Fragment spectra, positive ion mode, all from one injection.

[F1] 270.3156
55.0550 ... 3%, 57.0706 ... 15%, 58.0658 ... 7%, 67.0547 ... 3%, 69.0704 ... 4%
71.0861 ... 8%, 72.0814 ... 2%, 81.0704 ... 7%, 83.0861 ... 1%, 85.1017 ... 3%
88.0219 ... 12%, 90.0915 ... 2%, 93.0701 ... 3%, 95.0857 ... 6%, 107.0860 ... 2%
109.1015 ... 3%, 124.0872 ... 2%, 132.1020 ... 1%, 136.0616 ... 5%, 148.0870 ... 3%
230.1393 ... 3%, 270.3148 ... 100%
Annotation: Composition C18H40N+; not identified further. Elutes at 235 s.

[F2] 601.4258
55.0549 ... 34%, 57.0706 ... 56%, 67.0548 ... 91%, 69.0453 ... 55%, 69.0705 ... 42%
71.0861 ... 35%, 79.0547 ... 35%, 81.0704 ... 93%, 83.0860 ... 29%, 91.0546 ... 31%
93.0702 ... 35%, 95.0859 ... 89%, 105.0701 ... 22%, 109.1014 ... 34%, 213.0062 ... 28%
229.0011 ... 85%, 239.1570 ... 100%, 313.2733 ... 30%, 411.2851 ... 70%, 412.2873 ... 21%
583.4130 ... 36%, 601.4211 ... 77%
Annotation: Fragments with one fitting formula: 109.1014 C8H13+, 105.0701 C8H9+, 95.0859 C7H11+, 93.0702 C7H9+, 91.0546 C7H7+, 83.0860 C6H11+, 81.0704 C6H9+, 79.0547 C6H7+, 71.0861 C5H11+, 69.0705 C5H9+, 69.0453 C3H5N2+, 67.0548 C5H7+, 57.0706 C4H9+, 55.0549 C4H7+. Commonly read as 91.0546 (benzyl or tropylium), though other structures fit. Elutes at 236 s.

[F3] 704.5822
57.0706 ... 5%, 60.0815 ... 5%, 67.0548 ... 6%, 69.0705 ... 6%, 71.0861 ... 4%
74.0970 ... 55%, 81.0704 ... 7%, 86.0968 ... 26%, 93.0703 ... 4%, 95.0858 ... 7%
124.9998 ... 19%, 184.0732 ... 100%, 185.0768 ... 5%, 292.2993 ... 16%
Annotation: Fragments with one fitting formula: 95.0858 C7H11+, 86.0968 C5H12N+, 81.0704 C6H9+, 74.0970 C4H12N+, 69.0705 C5H9+, 67.0548 C5H7+, 60.0815 C3H10N+. Elutes at 237 s.

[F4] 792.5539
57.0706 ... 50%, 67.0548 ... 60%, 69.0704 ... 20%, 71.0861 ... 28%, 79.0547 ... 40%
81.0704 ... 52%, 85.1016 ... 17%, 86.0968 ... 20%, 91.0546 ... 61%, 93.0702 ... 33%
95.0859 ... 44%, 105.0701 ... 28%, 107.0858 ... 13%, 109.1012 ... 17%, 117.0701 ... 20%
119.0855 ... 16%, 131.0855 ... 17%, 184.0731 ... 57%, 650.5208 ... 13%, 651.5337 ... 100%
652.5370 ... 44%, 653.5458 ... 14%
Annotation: Best ion formula, uncertain: C45H79NO8P+. Likely class: Glycerophospholipids. Confidence 0.88. Elutes at 237 s.
Peak formulas, by exact mass: 57.0706: C4H9+ | 67.0548: C5H7+ | 69.0704: C5H9+ | 71.0861: C5H11+ | 79.0547: C6H7+ | 81.0704: C6H9+ | 85.1016: C6H13+ | 86.0968: C5H12N+ | 91.0546: C7H7+ | 93.0702: C7H9+ | 95.0859: C7H11+ | 105.0701: C8H9+ | 107.0858: C8H11+ | 109.1012: C8H13+ | 117.0701: C9H9+ | 119.0855: C9H11+ | 131.0855: C10H11+ | 184.0731: C5H15NO4P+

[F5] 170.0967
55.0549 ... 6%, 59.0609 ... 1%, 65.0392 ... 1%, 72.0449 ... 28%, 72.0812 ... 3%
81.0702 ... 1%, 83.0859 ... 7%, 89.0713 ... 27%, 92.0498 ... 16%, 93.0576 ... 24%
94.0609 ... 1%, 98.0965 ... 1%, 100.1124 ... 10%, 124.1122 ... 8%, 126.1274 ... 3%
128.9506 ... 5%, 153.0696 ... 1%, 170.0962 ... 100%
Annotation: Composition C12H12N+; not identified further. Elutes at 238 s.

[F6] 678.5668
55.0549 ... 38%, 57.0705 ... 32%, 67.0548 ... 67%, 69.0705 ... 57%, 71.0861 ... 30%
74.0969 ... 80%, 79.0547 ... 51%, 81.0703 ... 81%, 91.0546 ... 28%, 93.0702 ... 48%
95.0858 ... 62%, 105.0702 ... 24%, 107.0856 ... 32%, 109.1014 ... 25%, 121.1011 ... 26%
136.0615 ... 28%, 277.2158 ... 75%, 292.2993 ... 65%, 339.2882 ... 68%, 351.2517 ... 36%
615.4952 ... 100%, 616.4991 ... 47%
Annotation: Best ion formula, uncertain: C41H76NO6+. Confidence 0.78. Elutes at 238 s.
Peak formulas, by exact mass: 55.0549: C4H7+ | 57.0705: C4H9+ | 67.0548: C5H7+ | 69.0705: C5H9+ | 71.0861: C5H11+ | 79.0547: C6H7+ | 81.0703: C6H9+ | 91.0546: C7H7+ | 93.0702: C7H9+ | 95.0858: C7H11+ | 105.0702: C8H9+ | 107.0856: C8H11+ | 109.1014: C8H13+ | 121.1011: C9H13+ | 277.2158: C18H29O2+ | 292.2993: C20H38N+

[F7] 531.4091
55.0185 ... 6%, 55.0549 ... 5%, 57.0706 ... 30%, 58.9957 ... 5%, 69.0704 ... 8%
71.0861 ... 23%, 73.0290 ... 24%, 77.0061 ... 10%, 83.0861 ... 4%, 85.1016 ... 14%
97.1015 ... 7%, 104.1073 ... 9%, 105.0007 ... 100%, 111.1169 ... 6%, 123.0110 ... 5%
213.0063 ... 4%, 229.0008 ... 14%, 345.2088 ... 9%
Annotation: Likely CCCCCCCCCCCCOC(=O)CCSCCC(=O)OCCCCCCC(O)CCCCC or a close isomer (C30H58O5S, [M+H]+). Likely class: Carboxylic acids and derivatives. Confidence 0.85. Elutes at 238 s.
Ranked candidates for C30H58O5S [M+H]+: Didodecyl 3,3'-sulphinylbispropionate, CCCCCCCCCCCCOC(=O)CC[S+]([O-])CCC(=O)OCCCCCCCCCCCC (0.30) | CCCCCCCCCCCCOC(=O)CCSCCC(=O)OCCCCCCC(O)CCCCC (0.05) | CCCCCCCCCCCCOC(=O)CCSCC(O)C(=O)OCCCCCCCCCCCC (0.04) | CC(C)CCCCCCCCCOC(=O)CC[S+]([O-])CCC(=O)OCCCCCCCCCC(C)C (in silico) (0.03) | CCCCCCCCCCCCOC(=O)CCSCCC(=O)OCCCCCCCCCCCCO (in silico) (0.03) | other (0.55)
Peak formulas, by exact mass: 55.0185: C3H3O+ | 55.0549: C4H7+ | 57.0706: C4H9+ | 58.9957: C2H3S+ | 69.0704: C5H9+ | 71.0861: C5H11+ | 73.0290: C3H5O2+ | 77.0061: C2H5OS+ | 83.0861: C6H11+ | 85.1016: C6H13+ | 97.1015: C7H13+ | 105.0007: C3H5O2S+ | 111.1169: C8H15+ | 123.0110: C3H7O3S+ | 345.2088: C18H33O4S+

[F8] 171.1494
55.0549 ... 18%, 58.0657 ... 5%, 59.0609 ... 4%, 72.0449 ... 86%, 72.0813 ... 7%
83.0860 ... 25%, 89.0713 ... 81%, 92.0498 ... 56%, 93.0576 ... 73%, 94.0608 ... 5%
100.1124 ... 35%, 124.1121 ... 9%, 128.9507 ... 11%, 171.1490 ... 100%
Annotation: C9H19N2O+; most likely C9H18N2O as [M+H]+. No structure assigned. Confidence 0.78. Elutes at 238 s.
Peak formulas, by exact mass: 55.0549: C4H7+ | 58.0657: C3H8N+ | 59.0609: C2H7N2+ | 72.0449: C3H6NO+ loss of C6H13N | 72.0813: C4H10N+ loss of C5H9NO | 83.0860: C6H11+ loss of C3H8N2O | 89.0713: C3H9N2O+ loss of C6H10 | 92.0498: C6H6N+ loss of C3H13NO | 93.0576: C6H7N+• | 100.1124: C6H14N+ loss of C3H5NO | 124.1121: C8H14N+ loss of CH5NO | 171.1490: C9H19N2O+ precursor

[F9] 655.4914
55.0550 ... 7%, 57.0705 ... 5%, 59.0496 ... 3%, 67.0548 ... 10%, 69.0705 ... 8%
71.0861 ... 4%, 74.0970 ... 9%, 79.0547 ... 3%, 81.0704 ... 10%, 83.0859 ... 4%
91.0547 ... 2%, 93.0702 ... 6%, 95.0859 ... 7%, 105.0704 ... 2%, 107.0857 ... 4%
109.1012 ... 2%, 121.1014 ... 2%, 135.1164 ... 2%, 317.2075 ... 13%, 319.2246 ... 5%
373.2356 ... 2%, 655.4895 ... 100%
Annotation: Composition C39H68NaO6+; not identified further. Likely class: Glycerolipids. Confidence 0.92. Elutes at 239 s.
Peak formulas, by exact mass: 55.0550: C4H7+ | 57.0705: C4H9+ | 59.0496: C3H7O+ | 67.0548: C5H7+ | 69.0705: C5H9+ | 71.0861: C5H11+ | 79.0547: C6H7+ | 81.0704: C6H9+ | 83.0859: C6H11+ | 91.0547: C7H7+ | 93.0702: C7H9+ | 95.0859: C7H11+ | 105.0704: C8H9+ | 107.0857: C8H11+ | 109.1012: C8H13+ | 121.1014: C9H13+ | 135.1164: C10H15+ | 319.2246: C18H32NaO3+ | 373.2356: C21H34NaO4+ | 655.4895: C39H68NaO6+ precursor

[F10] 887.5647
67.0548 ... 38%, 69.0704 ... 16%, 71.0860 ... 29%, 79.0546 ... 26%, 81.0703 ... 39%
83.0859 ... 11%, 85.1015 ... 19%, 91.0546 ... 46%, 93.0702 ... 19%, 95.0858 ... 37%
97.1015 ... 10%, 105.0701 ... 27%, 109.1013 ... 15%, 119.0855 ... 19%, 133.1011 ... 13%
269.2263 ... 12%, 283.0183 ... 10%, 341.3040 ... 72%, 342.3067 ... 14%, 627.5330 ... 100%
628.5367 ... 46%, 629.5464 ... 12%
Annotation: Best ion formula, uncertain: C47H84O13P+. Confidence 0.58. Elutes at 239 s.
Peak formulas, by exact mass: 67.0548: C5H7+ | 69.0704: C5H9+ | 71.0860: C5H11+ | 79.0546: C6H7+ | 81.0703: C6H9+ | 83.0859: C6H11+ | 85.1015: C6H13+ | 91.0546: C7H7+ | 93.0702: C7H9+ | 95.0858: C7H11+ | 97.1015: C7H13+ | 105.0701: C8H9+ | 109.1013: C8H13+ | 119.0855: C9H11+ | 133.1011: C10H13+ | 269.2263: C20H29+

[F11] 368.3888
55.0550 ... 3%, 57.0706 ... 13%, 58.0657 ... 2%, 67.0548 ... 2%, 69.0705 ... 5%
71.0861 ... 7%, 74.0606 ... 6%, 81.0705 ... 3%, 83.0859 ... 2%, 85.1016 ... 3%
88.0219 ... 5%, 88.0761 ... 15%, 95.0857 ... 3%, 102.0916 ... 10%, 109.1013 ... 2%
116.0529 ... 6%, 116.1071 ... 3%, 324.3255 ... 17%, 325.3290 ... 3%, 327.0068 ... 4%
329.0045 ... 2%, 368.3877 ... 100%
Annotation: Tentatively tetracosanamide, CCCCCCCCCCCCCCCCCCCCCCCC(N)=O or a related isomer (C24H49NO, [M+H]+). Likely class: Fatty Acyls. Confidence 0.52. Elutes at 239 s.
Ranked candidates for C24H49NO [M+H]+: tetracosanamide, CCCCCCCCCCCCCCCCCCCCCCCC(N)=O (0.38) | other (0.62)
Peak formulas, by exact mass: 55.0550: C4H7+ | 57.0706: C4H9+ | 58.0657: C3H8N+ | 67.0548: C5H7+ | 69.0705: C5H9+ | 71.0861: C5H11+ | 74.0606: C3H8NO+ | 81.0705: C6H9+ | 83.0859: C6H11+ | 85.1016: C6H13+ | 88.0761: C4H10NO+ | 95.0857: C7H11+ | 102.0916: C5H12NO+ | 109.1013: C8H13+ | 116.1071: C6H14NO+ | 324.3255: C21H42NO+ loss of C3H8 | 368.3877: C24H50NO+ precursor

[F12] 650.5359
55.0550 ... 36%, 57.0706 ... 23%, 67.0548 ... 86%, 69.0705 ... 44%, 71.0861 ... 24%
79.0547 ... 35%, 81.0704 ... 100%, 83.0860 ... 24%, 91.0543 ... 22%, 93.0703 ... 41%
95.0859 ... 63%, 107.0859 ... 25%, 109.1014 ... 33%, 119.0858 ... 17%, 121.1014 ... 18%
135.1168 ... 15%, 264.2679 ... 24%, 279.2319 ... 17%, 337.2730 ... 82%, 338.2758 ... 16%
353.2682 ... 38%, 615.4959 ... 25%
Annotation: Best ion formula, uncertain: C39H72NO6+. Elutes at 240 s.
Peak formulas, by exact mass: 55.0550: C4H7+ | 57.0706: C4H9+ | 67.0548: C5H7+ | 69.0705: C5H9+ | 71.0861: C5H11+ | 79.0547: C6H7+ | 81.0704: C6H9+ | 83.0860: C6H11+ | 91.0543: C7H7+ | 93.0703: C7H9+ | 95.0859: C7H11+ | 107.0859: C8H11+ | 109.1014: C8H13+ | 119.0858: C9H11+ | 121.1014: C9H13+ | 135.1168: C10H15+ | 279.2319: C18H31O2+ | 337.2730: C21H37O3+ | 353.2682: C21H37O4+

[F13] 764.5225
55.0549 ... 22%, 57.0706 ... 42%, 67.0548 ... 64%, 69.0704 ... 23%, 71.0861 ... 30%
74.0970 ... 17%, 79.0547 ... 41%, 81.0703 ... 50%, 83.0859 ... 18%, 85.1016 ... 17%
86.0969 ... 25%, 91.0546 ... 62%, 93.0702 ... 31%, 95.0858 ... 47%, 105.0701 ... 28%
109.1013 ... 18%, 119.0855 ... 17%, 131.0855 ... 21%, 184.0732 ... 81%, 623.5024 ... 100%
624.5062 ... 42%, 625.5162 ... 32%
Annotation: Composition C43H75NO8P+; not identified further. Likely class: Glycerophospholipids. Confidence 0.99. Elutes at 241 s.
Peak formulas, by exact mass: 55.0549: C4H7+ | 57.0706: C4H9+ | 67.0548: C5H7+ | 69.0704: C5H9+ | 71.0861: C5H11+ | 74.0970: C4H12N+ | 79.0547: C6H7+ | 81.0703: C6H9+ | 83.0859: C6H11+ | 85.1016: C6H13+ | 86.0969: C5H12N+ | 91.0546: C7H7+ | 93.0702: C7H9+ | 95.0858: C7H11+ | 105.0701: C8H9+ | 109.1013: C8H13+ | 119.0855: C9H11+ | 131.0855: C10H11+ | 184.0732: C5H15NO4P+

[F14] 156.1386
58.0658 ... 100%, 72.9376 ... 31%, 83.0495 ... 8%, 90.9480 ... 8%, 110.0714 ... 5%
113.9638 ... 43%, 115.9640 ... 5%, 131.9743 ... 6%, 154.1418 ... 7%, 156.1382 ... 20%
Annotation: [M+H]+ of C9H17NO, probably Triacetonamine, CC1(C)CC(=O)CC(C)(C)N1. Likely class: Piperidines. Confidence 0.83. Elutes at 241 s.
Ranked candidates for C9H17NO [M+H]+: Triacetonamine, CC1(C)CC(=O)CC(C)(C)N1 (0.83) | other (0.17)
Peak formulas, by exact mass: 58.0658: C3H8N+ loss of C6H10O | 83.0495: C5H7O+ loss of C4H11N | 156.1382: C9H18NO+ precursor

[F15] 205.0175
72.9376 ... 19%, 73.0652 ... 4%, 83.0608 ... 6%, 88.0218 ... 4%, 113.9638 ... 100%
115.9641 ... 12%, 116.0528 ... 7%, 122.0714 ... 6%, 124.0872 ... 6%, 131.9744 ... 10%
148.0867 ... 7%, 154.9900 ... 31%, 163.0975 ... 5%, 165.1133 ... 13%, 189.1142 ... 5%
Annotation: Reads as iron adduct ion (FeC7H9N4+). Confidence 0.61. Elutes at 242 s.

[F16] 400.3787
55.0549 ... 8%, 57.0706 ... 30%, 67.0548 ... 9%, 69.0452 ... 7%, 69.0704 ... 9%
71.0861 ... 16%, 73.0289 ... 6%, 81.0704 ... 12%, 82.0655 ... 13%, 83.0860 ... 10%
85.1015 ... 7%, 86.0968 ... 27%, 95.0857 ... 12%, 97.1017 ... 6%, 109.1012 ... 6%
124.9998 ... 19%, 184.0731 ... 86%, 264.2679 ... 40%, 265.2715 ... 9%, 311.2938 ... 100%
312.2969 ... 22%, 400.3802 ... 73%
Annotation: Fragments with one fitting formula: 109.1012 C8H13+, 97.1017 C7H13+, 95.0857 C7H11+, 86.0968 C5H12N+, 85.1015 C6H13+, 83.0860 C6H11+, 82.0655 C5H8N+, 81.0704 C6H9+, 73.0289 C3H5O2+, 71.0861 C5H11+, 69.0704 C5H9+, 69.0452 C3H5N2+, 67.0548 C5H7+, 57.0706 C4H9+, 55.0549 C4H7+. Elutes at 243 s.

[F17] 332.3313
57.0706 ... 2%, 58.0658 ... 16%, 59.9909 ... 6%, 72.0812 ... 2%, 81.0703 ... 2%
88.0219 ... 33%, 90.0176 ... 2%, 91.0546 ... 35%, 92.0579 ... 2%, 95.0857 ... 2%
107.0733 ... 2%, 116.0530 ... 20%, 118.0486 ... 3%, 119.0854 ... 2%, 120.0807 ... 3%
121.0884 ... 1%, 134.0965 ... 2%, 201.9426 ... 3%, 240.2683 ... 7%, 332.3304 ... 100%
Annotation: Likely Benzyl-dimethyl-tetradecylammonium, CCCCCCCCCCCCCC[N+](C)(C)Cc1ccccc1 or a close isomer (C23H42N, [M]+). Elutes at 244 s.

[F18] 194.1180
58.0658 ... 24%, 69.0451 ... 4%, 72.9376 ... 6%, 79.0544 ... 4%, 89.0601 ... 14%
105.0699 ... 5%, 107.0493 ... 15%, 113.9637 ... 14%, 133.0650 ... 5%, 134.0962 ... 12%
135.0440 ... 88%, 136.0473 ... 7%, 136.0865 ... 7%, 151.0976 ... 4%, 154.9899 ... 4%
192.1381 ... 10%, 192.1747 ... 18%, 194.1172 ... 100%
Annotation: C11H16NO2+; most likely C11H15NO2 as [M+H]+. No structure assigned. Confidence 0.83. Elutes at 244 s.
Peak formulas, by exact mass: 58.0658: C3H8N+ | 79.0544: C6H7+ | 105.0699: C8H9+ loss of C3H7NO2 | 107.0493: C7H7O+ loss of C4H9NO | 133.0650: C9H9O+ loss of C2H7NO | 134.0962: C9H12N+ loss of C2H4O2 | 135.0440: C8H7O2+ loss of C3H9N | 194.1172: C11H16NO2+ precursor

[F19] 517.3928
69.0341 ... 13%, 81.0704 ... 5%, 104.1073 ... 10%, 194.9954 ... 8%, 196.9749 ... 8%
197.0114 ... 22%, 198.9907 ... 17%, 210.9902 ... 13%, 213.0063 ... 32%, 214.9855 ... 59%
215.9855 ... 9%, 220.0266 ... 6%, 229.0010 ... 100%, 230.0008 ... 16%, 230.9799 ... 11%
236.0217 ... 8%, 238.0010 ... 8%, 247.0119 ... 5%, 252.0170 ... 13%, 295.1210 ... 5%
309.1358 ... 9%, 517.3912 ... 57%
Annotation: Fragments with one fitting formula: 104.1073 C5H14NO+, 81.0704 C6H9+, 69.0341 C4H5O+. Elutes at 245 s.

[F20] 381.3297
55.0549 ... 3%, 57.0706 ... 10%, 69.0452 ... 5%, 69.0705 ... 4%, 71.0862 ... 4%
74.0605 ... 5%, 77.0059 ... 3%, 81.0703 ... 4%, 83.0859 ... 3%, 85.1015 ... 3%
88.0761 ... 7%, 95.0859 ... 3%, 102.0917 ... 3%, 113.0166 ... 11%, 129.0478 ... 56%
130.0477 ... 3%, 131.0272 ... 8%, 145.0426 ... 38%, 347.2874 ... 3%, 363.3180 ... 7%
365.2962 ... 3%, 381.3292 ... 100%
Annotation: Fragments with one fitting formula: 102.0917 C5H12NO+, 95.0859 C7H11+, 88.0761 C4H10NO+, 81.0703 C6H9+, 74.0605 C3H8NO+, 71.0862 C5H11+, 69.0705 C5H9+, 69.0452 C3H5N2+, 57.0706 C4H9+, 55.0549 C4H7+. Elutes at 245 s.

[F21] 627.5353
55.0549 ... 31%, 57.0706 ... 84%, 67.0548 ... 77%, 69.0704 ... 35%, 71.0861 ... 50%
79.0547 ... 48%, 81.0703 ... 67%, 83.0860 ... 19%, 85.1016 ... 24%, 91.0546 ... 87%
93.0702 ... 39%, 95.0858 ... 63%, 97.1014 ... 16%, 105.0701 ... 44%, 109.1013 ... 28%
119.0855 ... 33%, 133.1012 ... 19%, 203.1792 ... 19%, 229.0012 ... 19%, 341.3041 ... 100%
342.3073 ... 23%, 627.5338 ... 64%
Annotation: Best ion formula, uncertain: C41H71O4+. Confidence 0.51. Elutes at 245 s.
Peak formulas, by exact mass: 55.0549: C4H7+ | 57.0706: C4H9+ | 67.0548: C5H7+ | 69.0704: C5H9+ | 71.0861: C5H11+ | 79.0547: C6H7+ | 81.0703: C6H9+ | 83.0860: C6H11+ | 85.1016: C6H13+ | 91.0546: C7H7+ | 93.0702: C7H9+ | 95.0858: C7H11+ | 97.1014: C7H13+ | 105.0701: C8H9+ | 109.1013: C8H13+ | 119.0855: C9H11+ | 133.1012: C10H13+ | 203.1792: C15H23+ | 627.5338: C41H71O4+ precursor

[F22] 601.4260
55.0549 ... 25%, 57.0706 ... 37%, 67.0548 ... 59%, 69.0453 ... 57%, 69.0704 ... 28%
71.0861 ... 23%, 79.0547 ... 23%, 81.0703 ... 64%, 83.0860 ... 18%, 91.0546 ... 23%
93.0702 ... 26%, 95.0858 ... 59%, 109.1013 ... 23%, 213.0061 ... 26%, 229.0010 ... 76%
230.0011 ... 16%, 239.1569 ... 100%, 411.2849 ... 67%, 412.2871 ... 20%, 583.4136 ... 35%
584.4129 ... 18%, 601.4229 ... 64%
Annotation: Fragments with one fitting formula: 109.1013 C8H13+, 95.0858 C7H11+, 93.0702 C7H9+, 91.0546 C7H7+, 83.0860 C6H11+, 81.0703 C6H9+, 79.0547 C6H7+, 71.0861 C5H11+, 69.0704 C5H9+, 69.0453 C3H5N2+, 67.0548 C5H7+, 57.0706 C4H9+, 55.0549 C4H7+. Commonly read as 91.0546 (benzyl or tropylium), though other structures fit. Elutes at 247 s.

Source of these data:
Instrument: Q Exactive Plus
Run type: standard
Method: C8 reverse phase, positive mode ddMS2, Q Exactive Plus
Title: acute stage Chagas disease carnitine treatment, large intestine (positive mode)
